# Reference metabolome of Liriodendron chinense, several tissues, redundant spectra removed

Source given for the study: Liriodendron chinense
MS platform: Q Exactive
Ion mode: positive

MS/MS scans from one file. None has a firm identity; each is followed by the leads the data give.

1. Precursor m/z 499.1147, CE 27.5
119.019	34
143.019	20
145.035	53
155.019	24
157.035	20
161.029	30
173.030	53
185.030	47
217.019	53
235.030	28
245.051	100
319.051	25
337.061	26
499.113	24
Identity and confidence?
Losses from the precursor: C6H10O5 to 337.061, C6H12O6 to 319.051. Formula: undetermined. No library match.

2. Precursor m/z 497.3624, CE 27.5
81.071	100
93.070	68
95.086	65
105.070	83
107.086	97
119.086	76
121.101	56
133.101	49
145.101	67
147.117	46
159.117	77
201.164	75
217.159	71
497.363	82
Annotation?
C30H50NaO4+; most likely C30H50O4 as [M+Na]+. No structure assigned.
Peak assignments: 81.071 C6H9+; 93.070 C7H9+; 95.086 C7H11+; 105.070 C8H9+; 107.086 C8H11+; 119.086 C9H11+; 121.101 C9H13+; 133.101 C10H13+; 145.101 C11H13+; 147.117 C11H15+; 159.117 C12H15+; 201.164 C15H21+; 217.159 C15H21O+; 497.363 C30H50NaO4+ (precursor)

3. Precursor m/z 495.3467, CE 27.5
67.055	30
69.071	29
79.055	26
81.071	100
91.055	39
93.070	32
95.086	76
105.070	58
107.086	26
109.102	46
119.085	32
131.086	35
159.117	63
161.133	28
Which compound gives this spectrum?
Ion formula probably C32H47O4+.
Peak assignments: 67.055 C5H7+; 69.071 C5H9+; 79.055 C6H7+; 81.071 C6H9+; 91.055 C7H7+; 93.070 C7H9+; 95.086 C7H11+; 105.070 C8H9+; 107.086 C8H11+; 109.102 C8H13+; 119.085 C9H11+; 131.086 C10H11+; 159.117 C12H15+; 161.133 C12H17+

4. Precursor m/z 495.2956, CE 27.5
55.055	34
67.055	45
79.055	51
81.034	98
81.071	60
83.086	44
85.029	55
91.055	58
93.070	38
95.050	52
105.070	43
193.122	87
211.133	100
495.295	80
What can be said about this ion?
Ion formula probably C27H43O8+.
Peak assignments: 55.055 C4H7+; 67.055 C5H7+; 79.055 C6H7+; 81.034 C5H5O+; 81.071 C6H9+; 83.086 C6H11+; 85.029 C4H5O2+; 91.055 C7H7+; 93.070 C7H9+; 95.050 C6H7O+; 105.070 C8H9+; 193.122 C12H17O2+; 211.133 C12H19O3+; 495.295 C27H43O8+ (precursor)

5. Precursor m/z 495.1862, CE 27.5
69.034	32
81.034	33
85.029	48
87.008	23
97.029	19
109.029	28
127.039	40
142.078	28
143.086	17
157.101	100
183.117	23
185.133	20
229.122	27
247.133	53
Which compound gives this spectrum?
C24H31O11+; most likely C24H30O11 as [M+H]+. No structure assigned.
Peak assignments: 69.034 C4H5O+; 81.034 C5H5O+; 85.029 C4H5O2+; 87.008 C3H3O3+; 97.029 C5H5O2+; 109.029 C6H5O2+; 127.039 C6H7O3+; 142.078 C11H10+•; 143.086 C11H11+; 157.101 C12H13+; 183.117 C14H15+; 185.133 C14H17+; 229.122 C15H17O2+; 247.133 C15H19O3+

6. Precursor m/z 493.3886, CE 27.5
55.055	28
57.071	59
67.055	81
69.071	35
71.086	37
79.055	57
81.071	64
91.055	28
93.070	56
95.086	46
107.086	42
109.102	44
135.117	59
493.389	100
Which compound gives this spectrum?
Ion formula probably C30H53O5+.
Peak assignments: 55.055 C4H7+; 57.071 C4H9+; 67.055 C5H7+; 69.071 C5H9+; 71.086 C5H11+; 79.055 C6H7+; 81.071 C6H9+; 91.055 C7H7+; 93.070 C7H9+; 95.086 C7H11+; 107.086 C8H11+; 109.102 C8H13+; 135.117 C10H15+; 493.389 C30H53O5+ (precursor)

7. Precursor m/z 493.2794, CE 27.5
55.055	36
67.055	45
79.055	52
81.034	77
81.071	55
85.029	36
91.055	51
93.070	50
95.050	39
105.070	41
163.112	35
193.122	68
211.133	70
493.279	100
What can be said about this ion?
Ion formula probably C27H41O8+.
Peak assignments: 55.055 C4H7+; 67.055 C5H7+; 79.055 C6H7+; 81.034 C5H5O+; 81.071 C6H9+; 85.029 C4H5O2+; 91.055 C7H7+; 93.070 C7H9+; 95.050 C6H7O+; 105.070 C8H9+; 163.112 C11H15O+; 193.122 C12H17O2+; 211.133 C12H19O3+; 493.279 C27H41O8+ (precursor)

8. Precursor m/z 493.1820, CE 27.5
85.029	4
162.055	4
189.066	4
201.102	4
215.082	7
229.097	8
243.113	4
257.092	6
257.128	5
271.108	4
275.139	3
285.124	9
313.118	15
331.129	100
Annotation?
C23H29N2O10+; most likely C23H28N2O10 as [M+H]+. No structure assigned.
Peak assignments: 162.055 C9H8NO2+; 189.066 C10H9N2O2+; 215.082 C12H11N2O2+; 229.097 C13H13N2O2+; 257.092 C14H13N2O3+; 257.128 C15H17N2O2+; 285.124 C16H17N2O3+; 313.118 C17H17N2O4+; 331.129 C17H19N2O5+

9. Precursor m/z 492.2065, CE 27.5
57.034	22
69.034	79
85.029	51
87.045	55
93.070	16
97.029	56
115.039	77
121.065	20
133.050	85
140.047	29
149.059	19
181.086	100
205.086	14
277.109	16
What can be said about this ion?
[M+NH4]+ of C21H30O12; a weak lead is C=CCc1cc(OC)c(O)c(OC2OC(COC3OCC(O)(CO)C3O)C(O)C(O)C2O)c1 or something close to it. Class: Organooxygen compounds.
Peak assignments: 57.034 C3H5O+; 69.034 C4H5O+; 85.029 C4H5O2+; 87.045 C4H7O2+; 93.070 C7H9+; 97.029 C5H5O2+; 115.039 C5H7O3+; 121.065 C8H9O+; 133.050 C5H9O4+; 140.047 C7H8O3+•; 149.059 C9H9O2+; 181.086 C10H13O3+; 205.086 C12H13O3+

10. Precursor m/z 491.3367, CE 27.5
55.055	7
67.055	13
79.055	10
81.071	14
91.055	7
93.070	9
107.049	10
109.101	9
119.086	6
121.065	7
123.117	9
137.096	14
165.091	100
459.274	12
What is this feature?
C29H47O6+; most likely C29H46O6 as [M+H]+. No structure assigned. Class: Prenol lipids.
Candidates for C29H46O6 [M+H]+, with the chance of each: Cc1c(C)c2c(c(C)c1O)CCC(C)(CCCC(C)CCCC(C)CCCC(C(=O)O)C(=O)O)O2 (in silico) 0.09; Cc1c(C)c2c(c(C)c1O)CCC(C)(CCCC(C)CCCC(CCCC(C)C(=O)O)C(=O)O)O2 (in silico) 0.04; Cc1c(C)c2c(c(C)c1O)CCC(C)(CCCC(CCCC(C)CCCC(C)C(=O)O)C(=O)O)O2 (in silico) 0.03; not listed 0.84
Peak assignments: 55.055 C4H7+; 67.055 C5H7+; 79.055 C6H7+; 81.071 C6H9+; 91.055 C7H7+; 93.070 C7H9+; 107.049 C7H7O+; 109.101 C8H13+; 119.086 C9H11+; 121.065 C8H9O+; 123.117 C9H15+; 137.096 C9H13O+; 165.091 C10H13O2+

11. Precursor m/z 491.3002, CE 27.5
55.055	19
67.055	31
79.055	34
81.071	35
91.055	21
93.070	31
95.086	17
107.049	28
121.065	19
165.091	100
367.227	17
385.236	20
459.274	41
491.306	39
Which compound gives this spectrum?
Ion formula probably C28H43O7+.
Peak assignments: 55.055 C4H7+; 67.055 C5H7+; 79.055 C6H7+; 81.071 C6H9+; 91.055 C7H7+; 93.070 C7H9+; 95.086 C7H11+; 107.049 C7H7O+; 121.065 C8H9O+; 165.091 C10H13O2+; 459.274 C27H39O6+; 491.306 C28H43O7+ (precursor)

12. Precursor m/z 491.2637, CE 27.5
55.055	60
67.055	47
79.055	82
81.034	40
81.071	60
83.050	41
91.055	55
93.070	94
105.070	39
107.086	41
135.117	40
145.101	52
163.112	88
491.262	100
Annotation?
Low-mass fragments fit 163.112 C11H15O+, 145.101 C11H13+, 135.117 C10H15+, 107.086 C8H11+, 105.070 C8H9+, 93.070 C7H9+, 91.055 C7H7+. Often a marker: 91.055 (benzyl or tropylium); isomers are possible. Formula: undetermined. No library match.

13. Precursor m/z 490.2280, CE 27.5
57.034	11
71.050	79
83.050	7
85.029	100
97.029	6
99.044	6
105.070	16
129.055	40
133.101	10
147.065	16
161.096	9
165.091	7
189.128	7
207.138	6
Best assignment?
[M+NH4]+ of C22H32O11; a weak lead is Eugenol rutinoside, C=CCc1ccc(OC2OC(COC3OC(C)C(O)C(O)C3O)C(O)C(O)C2O)c(OC)c1 or something close to it.
Candidates for C22H32O11 [M+NH4]+, with the chance of each: Eugenol rutinoside, C=CCc1ccc(OC2OC(COC3OC(C)C(O)C(O)C3O)C(O)C(O)C2O)c(OC)c1 0.35; not listed 0.65
Peak assignments: 57.034 C3H5O+; 71.050 C4H7O+; 83.050 C5H7O+; 85.029 C4H5O2+; 97.029 C5H5O2+; 99.044 C5H7O2+; 105.070 C8H9+; 129.055 C6H9O3+; 133.101 C10H13+; 147.065 C6H11O4+; 161.096 C11H13O+; 165.091 C10H13O2+; 189.128 C13H17O+; 207.138 C13H19O2+

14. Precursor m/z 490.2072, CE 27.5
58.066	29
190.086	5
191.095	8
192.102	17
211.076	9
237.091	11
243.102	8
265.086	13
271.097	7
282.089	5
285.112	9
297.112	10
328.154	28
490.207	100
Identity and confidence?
C25H32NO9+; most likely C25H31NO9 as [M+H]+. No structure assigned.
Peak assignments: 58.066 C3H8N+; 190.086 C11H12NO2+; 191.095 C11H13NO2+•; 192.102 C11H14NO2+; 211.076 C14H11O2+; 237.091 C16H13O2+; 243.102 C15H15O3+; 265.086 C17H13O3+; 271.097 C16H15O4+; 282.089 C17H14O4+•; 285.112 C17H17O4+; 297.112 C18H17O4+; 328.154 C19H22NO4+; 490.207 C25H32NO9+ (precursor)

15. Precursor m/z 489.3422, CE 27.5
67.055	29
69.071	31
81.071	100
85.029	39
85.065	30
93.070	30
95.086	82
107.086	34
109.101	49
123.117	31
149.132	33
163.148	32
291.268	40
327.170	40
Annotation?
Low-mass fragments fit 163.148 C12H19+, 149.132 C11H17+, 123.117 C9H15+, 109.101 C8H13+, 107.086 C8H11+, 95.086 C7H11+, 93.070 C7H9+. Formula: undetermined. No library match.

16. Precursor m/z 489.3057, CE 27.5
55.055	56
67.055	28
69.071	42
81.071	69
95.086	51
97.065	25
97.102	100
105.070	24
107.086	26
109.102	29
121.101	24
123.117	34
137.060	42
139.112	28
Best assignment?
Ion formula probably C25H45O9+.
Peak assignments: 55.055 C4H7+; 67.055 C5H7+; 69.071 C5H9+; 81.071 C6H9+; 95.086 C7H11+; 97.065 C6H9O+; 97.102 C7H13+; 105.070 C8H9+; 107.086 C8H11+; 109.102 C8H13+; 121.101 C9H13+; 123.117 C9H15+; 137.060 C8H9O2+; 139.112 C9H15O+

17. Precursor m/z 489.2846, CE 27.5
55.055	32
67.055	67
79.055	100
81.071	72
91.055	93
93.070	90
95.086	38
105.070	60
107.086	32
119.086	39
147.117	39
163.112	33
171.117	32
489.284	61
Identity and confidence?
Ion formula probably C28H41O7+.
Peak assignments: 55.055 C4H7+; 67.055 C5H7+; 79.055 C6H7+; 81.071 C6H9+; 91.055 C7H7+; 93.070 C7H9+; 95.086 C7H11+; 105.070 C8H9+; 107.086 C8H11+; 119.086 C9H11+; 147.117 C11H15+; 163.112 C11H15O+; 171.117 C13H15+; 489.284 C28H41O7+ (precursor)

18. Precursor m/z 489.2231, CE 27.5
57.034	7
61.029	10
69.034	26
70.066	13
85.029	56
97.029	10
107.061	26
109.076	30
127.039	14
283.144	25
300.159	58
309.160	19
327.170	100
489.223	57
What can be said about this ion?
C25H33N2O8+; most likely C25H32N2O8 as [M+H]+. No structure assigned.
Candidates for C25H32N2O8 [M+H]+, with the chance of each: CC(=O)Nc1ccc2c(c1)Cc1cc(N(CCO)CCOC3OC(CO)C(O)C(O)C3O)ccc1-2 (in silico) 0.11; not listed 0.89
Peak assignments: 57.034 C3H5O+; 61.029 C2H5O2+; 69.034 C4H5O+; 70.066 C4H8N+; 85.029 C4H5O2+; 97.029 C5H5O2+; 107.061 C6H7N2+; 109.076 C6H9N2+; 127.039 C6H7O3+; 283.144 C17H19N2O2+; 300.159 C18H22NO3+; 309.160 C19H21N2O2+; 327.170 C19H23N2O3+; 489.223 C25H33N2O8+ (precursor)

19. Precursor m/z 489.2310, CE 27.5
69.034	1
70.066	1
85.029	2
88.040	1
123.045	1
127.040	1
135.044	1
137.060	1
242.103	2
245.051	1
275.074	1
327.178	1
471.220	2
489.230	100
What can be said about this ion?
Losses from the precursor: C6H10O5 to 327.178. Low-mass fragments fit 127.040 C6H7O3+, 123.045 C7H7O2+, 88.040 C3H6NO2+. Formula: undetermined. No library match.

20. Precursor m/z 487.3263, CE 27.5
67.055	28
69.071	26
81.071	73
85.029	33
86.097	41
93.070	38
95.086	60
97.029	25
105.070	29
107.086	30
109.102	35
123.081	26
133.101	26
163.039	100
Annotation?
Low-mass fragments fit 133.101 C10H13+, 123.081 C8H11O+, 109.102 C8H13+, 107.086 C8H11+, 105.070 C8H9+, 97.029 C5H5O2+, 95.086 C7H11+, 93.070 C7H9+, 85.029 C4H5O2+. Formula: undetermined. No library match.

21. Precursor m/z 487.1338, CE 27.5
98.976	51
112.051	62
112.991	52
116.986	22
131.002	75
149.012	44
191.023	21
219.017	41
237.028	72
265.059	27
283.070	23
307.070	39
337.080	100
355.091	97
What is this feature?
Losses from the precursor: C5H8O4 to 355.091, C6H12O6 to 307.070. Low-mass fragments fit 112.051 C4H6N3O+. Formula: undetermined. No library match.

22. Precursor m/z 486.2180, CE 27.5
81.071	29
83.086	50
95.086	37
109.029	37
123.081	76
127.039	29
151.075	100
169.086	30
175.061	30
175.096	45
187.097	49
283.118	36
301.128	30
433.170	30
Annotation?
Ion formula probably C19H36NO13+.
Peak assignments: 81.071 C6H9+; 83.086 C6H11+; 95.086 C7H11+; 109.029 C6H5O2+; 123.081 C8H11O+; 127.039 C6H7O3+; 151.075 C9H11O2+; 169.086 C9H13O3+; 175.061 C7H11O5+; 175.096 C8H15O4+; 187.097 C9H15O4+; 433.170 C19H29O11+

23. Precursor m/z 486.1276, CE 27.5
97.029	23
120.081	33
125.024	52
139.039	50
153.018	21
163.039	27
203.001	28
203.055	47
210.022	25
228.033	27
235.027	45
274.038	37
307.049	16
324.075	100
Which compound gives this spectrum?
Losses from the precursor: C6H10O5 to 324.075. Low-mass fragments fit 139.039 C7H7O3+, 125.024 C6H5O3+, 120.081 C8H10N+, 97.029 C5H5O2+. Often a marker: 120.081 (phenylalanine immonium); isomers are possible. Tentative formulas, best first: C17H28NO13S+, score 0.32. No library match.

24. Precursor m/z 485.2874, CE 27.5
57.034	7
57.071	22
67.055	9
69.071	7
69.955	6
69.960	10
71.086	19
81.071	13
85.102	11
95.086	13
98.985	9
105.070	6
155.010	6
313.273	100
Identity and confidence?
A weak lead: LPG 16:0, C22H45O9P, [M+H]+.
Peak assignments: 57.034 C3H5O+; 57.071 C4H9+; 67.055 C5H7+; 69.071 C5H9+; 71.086 C5H11+; 81.071 C6H9+; 85.102 C6H13+; 95.086 C7H11+; 98.985 H4O4P+; 105.070 C8H9+; 155.010 C3H8O5P+; 313.273 C19H37O3+

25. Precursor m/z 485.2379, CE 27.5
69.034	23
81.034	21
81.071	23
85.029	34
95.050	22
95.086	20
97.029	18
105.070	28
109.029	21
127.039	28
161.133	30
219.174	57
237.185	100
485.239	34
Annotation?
C24H37O10+; most likely C24H36O10 as [M+H]+. No structure assigned.
Peak assignments: 69.034 C4H5O+; 81.034 C5H5O+; 81.071 C6H9+; 85.029 C4H5O2+; 95.050 C6H7O+; 95.086 C7H11+; 97.029 C5H5O2+; 105.070 C8H9+; 109.029 C6H5O2+; 127.039 C6H7O3+; 161.133 C12H17+; 219.174 C15H23O+; 237.185 C15H25O2+; 485.239 C24H37O10+ (precursor)

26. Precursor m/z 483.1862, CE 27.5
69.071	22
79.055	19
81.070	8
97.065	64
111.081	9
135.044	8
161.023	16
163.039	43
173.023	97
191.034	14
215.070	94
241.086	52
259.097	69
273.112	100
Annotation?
C23H31O11+; most likely C23H30O11 as [M+H]+. No structure assigned.
Peak assignments: 69.071 C5H9+; 79.055 C6H7+; 81.070 C6H9+; 97.065 C6H9O+; 111.081 C7H11O+; 135.044 C8H7O2+; 161.023 C9H5O3+; 163.039 C9H7O3+; 191.034 C10H7O4+; 215.070 C13H11O3+; 241.086 C15H13O3+; 259.097 C15H15O4+; 273.112 C16H17O4+

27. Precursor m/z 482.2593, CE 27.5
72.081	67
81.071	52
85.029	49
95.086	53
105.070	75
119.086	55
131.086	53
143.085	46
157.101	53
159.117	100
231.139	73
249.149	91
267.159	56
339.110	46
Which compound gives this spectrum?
Low-mass fragments fit 159.117 C12H15+, 157.101 C12H13+, 143.085 C11H11+, 131.086 C10H11+, 119.086 C9H11+, 105.070 C8H9+. Formula: undetermined. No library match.

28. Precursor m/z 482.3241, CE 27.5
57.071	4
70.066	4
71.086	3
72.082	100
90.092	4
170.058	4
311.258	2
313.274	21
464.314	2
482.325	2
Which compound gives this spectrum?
[M+H]+ of C23H48NO7P; a weak lead is CCCCCCCCCCCCCCCC(=O)OCC(O)COP(=O)(O)OCCN(C)C or something close to it. Class: Glycerophospholipids.
Candidates for C23H48NO7P [M+H]+, with the chance of each: CCCCCCCCCCCCCCCC(=O)OCC(O)COP(=O)(O)OCCN(C)C 0.53; CCCCCCCCCCCCCCCC(=O)OC(CO)COP(=O)(O)OCCN(C)C (in silico) 0.03; not listed 0.44
Peak assignments: 57.071 C4H9+; 72.082 C4H10N+; 170.058 C4H13NO4P+; 313.274 C19H37O3+; 482.325 C23H49NO7P+ (precursor)

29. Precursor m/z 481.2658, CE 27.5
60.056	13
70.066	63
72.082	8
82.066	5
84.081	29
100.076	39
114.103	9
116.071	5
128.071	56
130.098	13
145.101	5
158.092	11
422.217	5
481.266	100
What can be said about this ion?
Low-mass fragments fit 158.092 C6H12N3O2+, 145.101 C11H13+, 130.098 C5H12N3O+, 128.071 C6H10NO2+, 116.071 C5H10NO2+, 114.103 C5H12N3+, 100.076 C5H10NO+. Formula: undetermined. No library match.
